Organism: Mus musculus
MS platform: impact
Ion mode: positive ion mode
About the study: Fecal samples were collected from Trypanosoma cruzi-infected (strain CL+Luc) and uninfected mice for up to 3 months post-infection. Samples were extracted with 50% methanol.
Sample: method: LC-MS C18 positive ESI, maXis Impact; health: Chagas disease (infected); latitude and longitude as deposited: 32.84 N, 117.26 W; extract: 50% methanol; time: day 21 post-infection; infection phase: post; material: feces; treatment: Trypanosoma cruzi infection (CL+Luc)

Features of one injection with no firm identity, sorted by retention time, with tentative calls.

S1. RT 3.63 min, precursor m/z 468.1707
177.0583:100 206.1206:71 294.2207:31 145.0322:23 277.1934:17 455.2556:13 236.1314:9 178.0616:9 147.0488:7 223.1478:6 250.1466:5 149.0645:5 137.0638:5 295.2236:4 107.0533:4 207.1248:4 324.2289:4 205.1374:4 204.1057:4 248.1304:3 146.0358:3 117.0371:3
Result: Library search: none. Ranked ion formulas (unconfirmed): C23H31KN3O3S+ (score 0.53, explains 95%). If right, neutral C23H31N3O3S, [M+K]+. Assuming C23H31KN3O3S+: main product ions: 277.1934 C16H25N2O2+, 177.0583 C7H13O3S+, 149.0645 C6H13O2S+, 147.0488 C6H11O2S+, 145.0322 C6H9O2S+, 137.0638 C5H13O2S+, 107.0533 C4H11OS+.

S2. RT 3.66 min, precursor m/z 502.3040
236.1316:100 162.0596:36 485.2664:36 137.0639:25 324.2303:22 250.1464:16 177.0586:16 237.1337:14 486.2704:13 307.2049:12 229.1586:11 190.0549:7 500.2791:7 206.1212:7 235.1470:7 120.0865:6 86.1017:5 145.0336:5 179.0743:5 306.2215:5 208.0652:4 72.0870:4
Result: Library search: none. Ranked ion formulas (unconfirmed): C29H44NO4S+ (score 0.10, explains 87%).

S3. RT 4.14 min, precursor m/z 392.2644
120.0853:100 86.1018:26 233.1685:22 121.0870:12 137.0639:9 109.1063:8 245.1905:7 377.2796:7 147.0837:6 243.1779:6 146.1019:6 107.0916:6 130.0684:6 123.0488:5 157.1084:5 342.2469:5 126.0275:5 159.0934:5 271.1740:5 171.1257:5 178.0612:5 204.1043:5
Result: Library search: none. Ranked ion formulas (unconfirmed): C23H38NO2S+ (score 0.14, explains 55%).
